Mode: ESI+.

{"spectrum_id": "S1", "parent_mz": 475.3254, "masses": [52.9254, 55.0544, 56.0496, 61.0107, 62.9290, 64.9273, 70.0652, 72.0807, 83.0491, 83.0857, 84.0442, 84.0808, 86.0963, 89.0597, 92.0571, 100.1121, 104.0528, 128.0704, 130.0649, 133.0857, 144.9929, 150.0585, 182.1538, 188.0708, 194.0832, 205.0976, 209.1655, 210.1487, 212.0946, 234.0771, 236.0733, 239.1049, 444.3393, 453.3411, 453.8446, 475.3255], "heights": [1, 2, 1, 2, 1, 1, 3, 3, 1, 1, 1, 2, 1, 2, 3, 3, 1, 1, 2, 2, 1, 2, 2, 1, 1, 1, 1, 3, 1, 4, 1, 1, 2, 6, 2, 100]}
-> Small ions: 133.0857 C6H13O3+, 130.0649 C9H8N+, 128.0704 C6H10NO2+, 100.1121 C6H14N+, 89.0597 C4H9O2+, 86.0963 C5H12N+, 84.0808 C5H10N+, 84.0442 C4H6NO+, 83.0857 C6H11+, 83.0491 C5H7O+, 72.0807 C4H10N+, 70.0652 C4H8N+, 56.0496 C3H6N+, 55.0544 C4H7+. No formula scored well. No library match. Observed at 678 s. Energy setting: 53.

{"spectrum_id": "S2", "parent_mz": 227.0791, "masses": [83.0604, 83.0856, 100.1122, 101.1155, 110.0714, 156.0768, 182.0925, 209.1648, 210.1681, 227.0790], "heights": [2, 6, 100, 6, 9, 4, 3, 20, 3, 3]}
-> Ion formula C11H12N2NaO2+; adduct and structure open. Another ion of the same compound would help confirm this. Some main peaks are unassigned, so the spectrum may be mixed. The spectrum may be mixed. Observed at 676 s. Energy setting: 53.

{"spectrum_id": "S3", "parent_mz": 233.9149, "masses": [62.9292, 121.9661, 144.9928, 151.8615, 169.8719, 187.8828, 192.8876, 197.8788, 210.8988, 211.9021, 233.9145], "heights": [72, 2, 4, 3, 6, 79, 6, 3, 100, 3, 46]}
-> Reads as inorganic or metal-containing ion. (p = 0.80). Observed at 676 s. Energy setting: 53.

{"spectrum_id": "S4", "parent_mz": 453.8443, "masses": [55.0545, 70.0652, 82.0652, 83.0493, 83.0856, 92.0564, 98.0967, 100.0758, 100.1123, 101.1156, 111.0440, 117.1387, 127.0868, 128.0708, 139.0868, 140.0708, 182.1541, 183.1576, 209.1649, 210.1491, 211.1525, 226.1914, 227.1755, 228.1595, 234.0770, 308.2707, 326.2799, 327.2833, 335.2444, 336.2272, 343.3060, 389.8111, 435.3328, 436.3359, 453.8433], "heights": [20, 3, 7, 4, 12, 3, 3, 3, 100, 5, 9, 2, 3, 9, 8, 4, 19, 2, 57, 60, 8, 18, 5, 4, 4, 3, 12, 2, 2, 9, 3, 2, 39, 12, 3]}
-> Small ions: 139.0868 C7H11N2O+, 128.0708 C6H10NO2+, 111.0440 C6H7O2+, 100.1123 C6H14N+, 83.0856 C6H11+, 82.0652 C5H8N+, 55.0545 C4H7+. No formula scored well. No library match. The spectrum may be mixed. Observed at 677 s. Energy setting: 53.

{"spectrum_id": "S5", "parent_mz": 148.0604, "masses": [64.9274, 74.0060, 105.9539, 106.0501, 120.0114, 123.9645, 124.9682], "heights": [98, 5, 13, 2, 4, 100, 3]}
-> Ion formula C5H10NO4+; adduct and structure open. Some main peaks are unassigned, so the spectrum may be mixed. The spectrum may be mixed. Observed at 679 s. Energy setting: 53.

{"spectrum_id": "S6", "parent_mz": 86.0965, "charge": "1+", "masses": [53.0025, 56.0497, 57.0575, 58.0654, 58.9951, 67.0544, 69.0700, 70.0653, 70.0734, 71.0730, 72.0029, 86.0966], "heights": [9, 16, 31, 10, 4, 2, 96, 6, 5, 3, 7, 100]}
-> C5H12N+; most likely C5H11N as [M+H]+. No structure assigned. (p = 0.81). Observed at 679 s. Energy setting: 53.
Peaks:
86.0966 = C5H12N+ (precursor)
70.0653 = C4H8N+ (CH4 lost)
69.0700 = C5H9+ (NH3 lost)
58.0654 = C3H8N+ (C2H4 lost)
56.0497 = C3H6N+ (C2H6 lost)

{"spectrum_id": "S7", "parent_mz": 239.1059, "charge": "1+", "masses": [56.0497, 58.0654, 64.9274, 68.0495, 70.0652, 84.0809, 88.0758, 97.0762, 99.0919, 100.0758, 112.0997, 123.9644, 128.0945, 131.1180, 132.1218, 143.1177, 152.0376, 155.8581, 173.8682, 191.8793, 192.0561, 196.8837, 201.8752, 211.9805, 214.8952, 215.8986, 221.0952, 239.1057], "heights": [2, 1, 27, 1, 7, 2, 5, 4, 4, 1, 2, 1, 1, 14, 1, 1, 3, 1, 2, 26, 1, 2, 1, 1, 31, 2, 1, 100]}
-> Ion formula C8H19N2O4S+; adduct and structure open. Observed at 680 s. Energy setting: 53.

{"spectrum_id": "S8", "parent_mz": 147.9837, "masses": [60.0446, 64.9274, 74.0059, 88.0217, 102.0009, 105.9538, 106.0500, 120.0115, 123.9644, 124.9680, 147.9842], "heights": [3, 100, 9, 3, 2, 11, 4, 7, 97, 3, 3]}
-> Reads as inorganic or metal-containing ion. (p = 0.80) The spectrum may be mixed. Observed at 675 s. Energy setting: 53.

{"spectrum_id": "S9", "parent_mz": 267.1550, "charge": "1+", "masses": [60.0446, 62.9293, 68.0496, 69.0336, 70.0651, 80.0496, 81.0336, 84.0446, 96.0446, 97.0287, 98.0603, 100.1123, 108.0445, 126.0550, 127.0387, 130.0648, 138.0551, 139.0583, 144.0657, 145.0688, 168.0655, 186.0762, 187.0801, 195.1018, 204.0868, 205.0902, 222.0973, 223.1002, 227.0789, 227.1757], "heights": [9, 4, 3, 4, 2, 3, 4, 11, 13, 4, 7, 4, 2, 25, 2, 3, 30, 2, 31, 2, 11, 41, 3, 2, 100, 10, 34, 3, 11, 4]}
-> Tentatively CCOC1OC(CO)C(O)C(O)C1NC(C)=O (C10H19NO6, [M+NH4]+). Class: Organooxygen compounds. (p = 0.53). Observed at 680 s. Energy setting: 53.
Possible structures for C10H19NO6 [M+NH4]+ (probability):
0.53 CCOC1OC(CO)C(O)C(O)C1NC(C)=O
0.47 none of these
Peaks:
222.0973 = C8H16NO6+ (C2H7N lost)
204.0868 = C8H14NO5+ (C2H9NO lost)
186.0762 = C8H12NO4+ (C2H11NO2 lost)
168.0655 = C8H10NO3+ (C2H13NO3 lost)
144.0657 = C6H10NO3+ (C4H13NO3 lost)
138.0551 = C7H8NO2+ (C3H15NO4 lost)
126.0550 = C6H8NO2+ (C4H15NO4 lost)
98.0603 = C5H8NO+ (C5H15NO5 lost)
97.0287 = C5H5O2+ (C5H18N2O4 lost)
96.0446 = C5H6NO+ (C5H17NO5 lost)
84.0446 = C4H6NO+ (C6H17NO5 lost)
60.0446 = C2H6NO+

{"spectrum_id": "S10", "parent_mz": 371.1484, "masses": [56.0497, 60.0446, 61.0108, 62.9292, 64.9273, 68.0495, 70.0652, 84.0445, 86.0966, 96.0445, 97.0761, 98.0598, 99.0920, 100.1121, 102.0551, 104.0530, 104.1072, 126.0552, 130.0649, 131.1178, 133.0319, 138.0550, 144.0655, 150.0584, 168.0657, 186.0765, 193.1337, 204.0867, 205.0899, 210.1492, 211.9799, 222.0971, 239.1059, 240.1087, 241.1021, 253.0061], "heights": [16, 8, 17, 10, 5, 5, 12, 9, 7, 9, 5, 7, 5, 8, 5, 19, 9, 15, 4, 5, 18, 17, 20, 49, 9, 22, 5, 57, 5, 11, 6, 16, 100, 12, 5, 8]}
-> Losses from the precursor: C5H8O4 to 239.1059. Small ions: 168.0657 C8H10NO3+, 144.0655 C6H10NO3+, 138.0550 C7H8NO2+, 131.1178 C6H15N2O+, 126.0552 C6H8NO2+, 104.1072 C5H14NO+, 102.0551 C4H8NO2+, 100.1121 C6H14N+, 98.0598 C5H8NO+, 97.0761 C5H9N2+, 96.0445 C5H6NO+, 86.0966 C5H12N+, 84.0445 C4H6NO+, 70.0652 C4H8N+, 60.0446 C2H6NO+, 56.0497 C3H6N+. Ranked ion formulas (unconfirmed): C13H27N2O8S+ 0.25. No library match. Observed at 677 s. Energy setting: 53.

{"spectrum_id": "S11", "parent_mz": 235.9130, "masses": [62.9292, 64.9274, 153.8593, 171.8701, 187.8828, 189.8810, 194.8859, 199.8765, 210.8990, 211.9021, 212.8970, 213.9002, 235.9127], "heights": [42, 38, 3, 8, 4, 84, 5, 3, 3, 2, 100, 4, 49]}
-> Reads as inorganic or metal-containing ion. (p = 0.80). Observed at 676 s. Energy setting: 53.

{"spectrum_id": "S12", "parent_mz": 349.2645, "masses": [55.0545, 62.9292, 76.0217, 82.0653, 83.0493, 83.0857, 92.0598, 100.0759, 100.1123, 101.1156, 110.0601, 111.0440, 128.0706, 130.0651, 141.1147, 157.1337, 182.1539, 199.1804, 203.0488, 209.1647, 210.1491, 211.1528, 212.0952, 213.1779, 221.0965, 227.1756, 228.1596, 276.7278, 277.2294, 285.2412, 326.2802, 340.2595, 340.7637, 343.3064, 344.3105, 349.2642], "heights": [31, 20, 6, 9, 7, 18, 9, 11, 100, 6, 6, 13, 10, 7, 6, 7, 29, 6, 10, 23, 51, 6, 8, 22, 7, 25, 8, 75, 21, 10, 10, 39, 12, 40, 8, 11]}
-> Small ions: 157.1337 C8H17N2O+, 130.0651 C9H8N+, 128.0706 C6H10NO2+, 111.0440 C6H7O2+, 110.0601 C6H8NO+, 100.1123 C6H14N+, 100.0759 C5H10NO+, 83.0857 C6H11+, 83.0493 C5H7O+, 82.0653 C5H8N+, 55.0545 C4H7+. No formula scored well. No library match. Observed at 677 s. Energy setting: 53.

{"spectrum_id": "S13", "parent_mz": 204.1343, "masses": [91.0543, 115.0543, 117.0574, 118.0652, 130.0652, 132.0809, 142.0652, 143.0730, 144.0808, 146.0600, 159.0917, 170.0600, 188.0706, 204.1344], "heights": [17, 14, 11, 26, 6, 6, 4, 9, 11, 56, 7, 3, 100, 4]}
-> No formula scored well. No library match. Observed at 679 s. Energy setting: 53.

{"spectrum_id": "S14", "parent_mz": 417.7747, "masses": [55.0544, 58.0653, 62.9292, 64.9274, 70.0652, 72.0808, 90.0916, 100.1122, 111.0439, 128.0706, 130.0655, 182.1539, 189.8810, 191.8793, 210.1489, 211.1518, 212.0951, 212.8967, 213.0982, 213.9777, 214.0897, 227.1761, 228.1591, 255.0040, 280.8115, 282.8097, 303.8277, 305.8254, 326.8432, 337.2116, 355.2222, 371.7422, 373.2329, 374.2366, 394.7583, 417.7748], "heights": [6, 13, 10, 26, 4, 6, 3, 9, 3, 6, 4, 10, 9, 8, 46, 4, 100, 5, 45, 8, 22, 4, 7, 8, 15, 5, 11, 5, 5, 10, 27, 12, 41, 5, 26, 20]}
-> Small ions: 128.0706 C6H10NO2+, 100.1122 C6H14N+, 72.0808 C4H10N+, 58.0653 C3H8N+, 55.0544 C4H7+. No formula scored well. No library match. The spectrum may be mixed. Observed at 678 s. Energy setting: 53.

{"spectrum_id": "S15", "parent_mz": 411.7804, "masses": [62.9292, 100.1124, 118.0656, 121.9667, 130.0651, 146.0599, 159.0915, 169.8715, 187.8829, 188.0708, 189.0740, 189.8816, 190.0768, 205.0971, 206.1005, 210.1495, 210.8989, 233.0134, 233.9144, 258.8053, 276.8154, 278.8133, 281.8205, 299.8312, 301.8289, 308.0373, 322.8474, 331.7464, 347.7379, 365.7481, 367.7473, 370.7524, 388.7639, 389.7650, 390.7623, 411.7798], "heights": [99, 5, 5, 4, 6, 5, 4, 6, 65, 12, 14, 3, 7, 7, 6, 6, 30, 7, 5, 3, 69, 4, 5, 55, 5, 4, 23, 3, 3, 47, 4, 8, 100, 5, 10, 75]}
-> Reads as inorganic or metal-containing ion. (p = 0.80). Observed at 677 s. Energy setting: 53.

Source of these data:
MS platform: Thermo Q Exactive Orbitrap
Study design: Ovarian cancer cell lines OVCAR-5 and CaOV3 and their carboplatin-resistant derivatives were compared by untargeted metabolomics to find features of chemoresistance. Media-only controls, extraction blanks and pooled QCs were also run.
Method: MS/MS positive mode
Run type: pooled QC
This injection: material: Cultured cells; chromatography: HILIC; SeQuant ZIC-pHILIC (150 x 4.2 mm, 5 um)
Title: Chemoresistant Cancer Cell Lines are Characterized by Migratory, Amino Acid Metabolism, Protein Catabolism and IFN1 Signalling Perturbations
